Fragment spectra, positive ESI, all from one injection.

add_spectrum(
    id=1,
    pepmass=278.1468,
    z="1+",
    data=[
    (76.0212,6.4),
    (77.0053,8.3),
    (86.0597,93.4,"C4H8NO+"),
    (110.9829,3.6),
    (132.0809,4.8,"C9H10N+"),
    (136.0421,6.5),
    (144.1168,4.0),
    (161.0785,6.0),
    (182.0227,3.9),
    (205.1566,4.0),
    (234.1260,4.0),
    (242.1006,4.5),
    (276.0984,4.6),
    (278.1469,100.0,"C12H21N3NaO3+ (precursor)")
]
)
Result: Ion formula probably C12H21N3NaO3+. This ion alone may not settle the call. Observed at 2.5 min. CE 35.

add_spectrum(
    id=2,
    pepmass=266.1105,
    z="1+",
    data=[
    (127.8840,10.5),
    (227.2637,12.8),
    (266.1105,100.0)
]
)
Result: Ion formula probably C10H17N3NaO4+. This ion alone may not settle the call. Observed at 2.6 min. CE 35.

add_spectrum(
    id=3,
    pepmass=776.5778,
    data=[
    (86.0960,5.5,"C5H12N+"),
    (87.0436,1.8),
    (89.0592,6.3),
    (93.9265,1.4),
    (102.8944,1.4),
    (107.8624,1.7),
    (119.1148,1.5),
    (124.9993,6.5,"C2H6O4P+"),
    (126.0790,1.6),
    (133.0853,4.4),
    (135.8604,1.6),
    (157.1549,1.9),
    (171.8545,1.9),
    (184.0727,100.0,"C5H15NO4P+"),
    (354.1901,2.7),
    (383.9920,2.1),
    (397.2545,2.3),
    (560.6806,2.6),
    (758.5699,16.3),
    (776.5797,17.4,"C42H83NO9P+ (precursor)")
]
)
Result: A weak lead: PC 34:1;O, C42H82NO9P, [M+H]+. Observed at 2.6 min. CE 35.

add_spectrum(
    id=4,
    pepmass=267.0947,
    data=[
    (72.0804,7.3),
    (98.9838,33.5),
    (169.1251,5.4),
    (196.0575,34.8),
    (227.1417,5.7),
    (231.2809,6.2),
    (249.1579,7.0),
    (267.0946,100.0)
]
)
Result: Ranked ion formulas (unconfirmed): C10H16N2NaO5+ (score 0.19, explains 59%). Observed at 2.6 min. CE 35.

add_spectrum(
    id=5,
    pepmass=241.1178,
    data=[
    (62.9148,11.3),
    (70.0648,66.9,"C4H8N+"),
    (89.0593,83.1,"C4H9O2+"),
    (90.0627,38.6),
    (91.0635,24.4),
    (98.0597,100.0,"C5H8NO+"),
    (114.0912,13.4,"C6H12NO+"),
    (133.0853,18.8,"C6H13O3+"),
    (134.0885,13.6),
    (135.0897,16.2),
    (147.1522,10.4),
    (241.1180,49.1,"C11H17N2O4+ (precursor)")
]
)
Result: Ion formula probably C11H17N2O4+. The spectrum may be mixed. Observed at 2.6 min. CE 35.

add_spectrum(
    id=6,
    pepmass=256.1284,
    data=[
    (68.0492,4.9,"C4H6N+"),
    (70.0648,5.2,"C4H8N+"),
    (72.0804,5.3,"C4H10N+"),
    (72.0824,1.1),
    (72.9028,1.1),
    (76.0806,1.3),
    (87.0438,1.8),
    (88.1117,1.8),
    (89.0593,100.0,"C4H9O2+"),
    (95.0151,1.2),
    (111.0911,3.3),
    (115.0862,1.7),
    (130.0858,1.6),
    (133.0854,46.2,"C6H13O3+"),
    (139.0861,7.2,"C7H11N2O+"),
    (151.0960,5.0,"C6H15O4+"),
    (167.0805,1.6),
    (177.1117,6.5),
    (195.1219,3.9),
    (239.1483,41.6)
]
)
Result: Ion formula probably C11H18N3O4+. The spectrum may be mixed. Observed at 2.6 min. CE 35.

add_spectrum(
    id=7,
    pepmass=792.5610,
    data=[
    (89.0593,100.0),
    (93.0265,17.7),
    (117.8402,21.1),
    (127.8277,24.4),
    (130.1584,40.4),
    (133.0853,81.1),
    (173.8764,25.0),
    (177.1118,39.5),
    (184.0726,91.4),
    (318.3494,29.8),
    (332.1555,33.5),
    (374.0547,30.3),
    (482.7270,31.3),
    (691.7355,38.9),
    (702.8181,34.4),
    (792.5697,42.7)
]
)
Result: No confident match or formula. Observed at 2.6 min. CE 35.

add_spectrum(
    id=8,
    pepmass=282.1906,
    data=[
    (87.0437,8.2,"C4H7O2+"),
    (89.0594,100.0,"C4H9O2+"),
    (112.8998,8.0),
    (124.0311,7.3),
    (133.0855,47.6,"C6H13O3+"),
    (134.0960,11.9),
    (140.9110,8.8),
    (166.8611,7.3),
    (177.1116,25.2,"C8H17O4+"),
    (282.1903,27.1,"C12H28NO6+ (precursor)")
]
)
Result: [M+NH4]+ of C12H24O6, probably 18-Crown-6, C1COCCOCCOCCOCCOCCO1. Observed at 2.6 min. CE 35.
Ranked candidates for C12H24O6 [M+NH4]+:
18-Crown-6, C1COCCOCCOCCOCCOCCO1 78%
something else 22%

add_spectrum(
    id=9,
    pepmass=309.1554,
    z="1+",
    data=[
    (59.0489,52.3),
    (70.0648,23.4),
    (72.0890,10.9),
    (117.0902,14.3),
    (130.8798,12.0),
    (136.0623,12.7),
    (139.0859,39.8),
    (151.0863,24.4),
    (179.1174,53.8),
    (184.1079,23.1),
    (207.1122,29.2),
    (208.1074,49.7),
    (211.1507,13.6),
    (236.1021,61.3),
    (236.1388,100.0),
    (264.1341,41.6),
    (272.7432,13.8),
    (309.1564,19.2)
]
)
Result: Mass differences fit CH3NO to 264.1341. Ranked ion formulas (unconfirmed): C14H21N4O4+ (score 0.70, explains 85%). If right, neutral C14H20N4O4, [M+H]+. Assuming C14H21N4O4+: assigned ions: 264.1341 C13H18N3O3+, 236.1388 C12H18N3O2+, 236.1021 C11H14N3O3+, 208.1074 C10H14N3O2+, 207.1122 C11H15N2O2+, 184.1079 C8H14N3O2+, 179.1174 C10H15N2O+, 151.0863 C8H11N2O+, 139.0859 C7H11N2O+, 117.0902 C6H13O2+, 70.0648 C4H8N+, 59.0489 C3H7O+. Observed at 2.7 min. CE 35.

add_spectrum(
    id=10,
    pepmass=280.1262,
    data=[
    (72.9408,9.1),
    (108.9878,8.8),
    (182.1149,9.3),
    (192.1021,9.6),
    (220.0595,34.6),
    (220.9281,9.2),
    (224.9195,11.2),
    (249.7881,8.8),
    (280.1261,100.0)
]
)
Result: Ion formula probably C11H19N3NaO4+. This ion alone may not settle the call. Observed at 2.9 min. CE 35.

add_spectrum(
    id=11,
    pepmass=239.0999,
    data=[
    (61.9999,11.8,"C2HNNa+"),
    (89.0593,100.0,"C4H9O2+"),
    (126.0158,28.7,"C3H5NNaO3+"),
    (133.0854,41.8,"C6H13O3+"),
    (239.0997,61.8,"C9H16N2NaO4+ (precursor)")
]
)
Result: Ion formula probably C9H16N2NaO4+. The spectrum may be mixed. Observed at 2.9 min. CE 35.
Ranked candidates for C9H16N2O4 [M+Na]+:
1,3-bis(2-hydroxyethyl)-5,5-dimethylimidazolidine-2,4-dione, CC1(C)C(=O)N(CCO)C(=O)N1CCO 16%
something else 84%

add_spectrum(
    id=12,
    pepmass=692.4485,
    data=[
    (86.0960,12.4,"C5H12N+"),
    (124.9993,5.8,"C2H6O4P+"),
    (183.8906,1.4),
    (184.0728,100.0,"C5H15NO4P+"),
    (461.1963,1.0),
    (661.2336,1.0),
    (692.4495,22.6,"C35H67NO10P+ (precursor)")
]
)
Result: Ion formula probably C35H67NO10P+. Observed at 3.0 min. CE 35.

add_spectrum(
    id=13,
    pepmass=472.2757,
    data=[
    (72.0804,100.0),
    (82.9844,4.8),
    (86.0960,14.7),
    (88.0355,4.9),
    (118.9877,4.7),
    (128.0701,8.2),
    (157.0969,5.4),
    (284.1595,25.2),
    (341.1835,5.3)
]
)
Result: Unknown. Observed at 3.0 min. CE 35.

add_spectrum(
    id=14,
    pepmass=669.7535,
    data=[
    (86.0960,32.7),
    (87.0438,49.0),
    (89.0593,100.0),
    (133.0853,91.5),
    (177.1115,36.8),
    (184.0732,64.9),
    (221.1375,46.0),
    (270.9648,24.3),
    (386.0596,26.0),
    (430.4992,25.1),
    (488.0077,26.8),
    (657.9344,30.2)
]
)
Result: Not annotated. Observed at 3.0 min. CE 35.

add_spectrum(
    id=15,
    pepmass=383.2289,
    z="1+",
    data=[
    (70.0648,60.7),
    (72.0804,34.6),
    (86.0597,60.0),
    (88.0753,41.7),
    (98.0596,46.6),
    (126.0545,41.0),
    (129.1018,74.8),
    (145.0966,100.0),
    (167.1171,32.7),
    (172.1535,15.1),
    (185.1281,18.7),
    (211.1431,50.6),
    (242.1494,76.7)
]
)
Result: Ranked ion formulas (unconfirmed): C18H31N4O5+ (score 0.12, explains 96%). Observed at 3.2 min. CE 35.

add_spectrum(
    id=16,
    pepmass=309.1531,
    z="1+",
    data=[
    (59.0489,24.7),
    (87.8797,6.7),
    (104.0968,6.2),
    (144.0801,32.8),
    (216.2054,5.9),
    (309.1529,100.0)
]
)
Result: Unknown. Observed at 3.2 min. CE 35.

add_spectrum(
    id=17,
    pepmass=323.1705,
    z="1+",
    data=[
    (70.0648,100.0,"C4H8N+"),
    (72.0805,73.2,"C4H10N+"),
    (79.9792,64.7),
    (129.1023,86.6,"C6H13N2O+"),
    (151.8611,84.0),
    (213.1117,74.0),
    (253.9680,66.9),
    (308.3174,60.9)
]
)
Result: Ion formula probably C15H23N4O4+. This ion alone may not settle the call. Observed at 3.3 min. CE 35.

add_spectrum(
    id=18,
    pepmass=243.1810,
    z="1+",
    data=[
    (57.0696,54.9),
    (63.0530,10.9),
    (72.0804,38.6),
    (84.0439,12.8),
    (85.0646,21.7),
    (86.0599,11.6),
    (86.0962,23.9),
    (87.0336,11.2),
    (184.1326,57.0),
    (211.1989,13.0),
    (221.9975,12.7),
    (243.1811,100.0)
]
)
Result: Ranked ion formulas (unconfirmed): C11H23N4O2+ (score 0.76, explains 73%). If right, neutral C11H22N4O2, [M+H]+. Assuming C11H23N4O2+: fragment formulas: 184.1326 C10H18NO2+, 86.0962 C5H12N+, 86.0599 C4H8NO+, 85.0646 C5H9O+, 84.0439 C4H6NO+, 72.0804 C4H10N+, 57.0696 C4H9+. Observed at 3.3 min. CE 35.

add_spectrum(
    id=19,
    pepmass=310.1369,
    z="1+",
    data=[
    (59.0488,9.1,"C3H7O+"),
    (70.0649,8.5,"C4H8N+"),
    (105.9939,7.2),
    (179.1179,10.2,"C10H15N2O+"),
    (181.7875,8.8),
    (204.0038,8.2),
    (239.0998,21.8,"C9H16N2NaO4+"),
    (310.1366,100.0,"C12H21N3NaO5+ (precursor)")
]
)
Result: Ion formula probably C12H21N3NaO5+. Observed at 3.3 min. CE 35.
Ranked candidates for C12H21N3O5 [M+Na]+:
COC(=O)C(CO)NC(=O)C1CCCN1C(=O)C(C)N (in silico) 7%
COCC(=O)NC1CCN(C(=O)CCN)C(C(=O)O)C1 5%
something else 88%

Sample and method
Organism or sample type: Homo sapiens
MS platform: Obitrap ID-X Tribrid
Study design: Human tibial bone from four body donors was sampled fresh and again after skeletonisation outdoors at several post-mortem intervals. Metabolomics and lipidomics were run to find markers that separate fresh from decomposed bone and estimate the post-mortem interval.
Time: 790 days post-mortem
Method: HILIC, positive ESI, metabolomics
Decomposition stage: Skeletonised
Material: tibial bone
Clinical group: deceased body donor
Title: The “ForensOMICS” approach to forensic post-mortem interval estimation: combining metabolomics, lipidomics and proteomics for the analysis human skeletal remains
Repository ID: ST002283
